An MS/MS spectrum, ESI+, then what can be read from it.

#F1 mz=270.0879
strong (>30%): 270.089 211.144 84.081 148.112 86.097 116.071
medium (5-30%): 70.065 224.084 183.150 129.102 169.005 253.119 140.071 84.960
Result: Low-mass fragments fit 148.112 C10H14N+, 140.071 C7H10NO2+, 116.071 C5H10NO2+, 86.097 C5H12N+, 84.081 C5H10N+, 70.065 C4H8N+. Commonly read as 86.097 (leucine or isoleucine immonium), 84.081 (lysine or pipecolate immonium), 70.065 (proline immonium), though other structures fit. Eluted at 0.7 min.
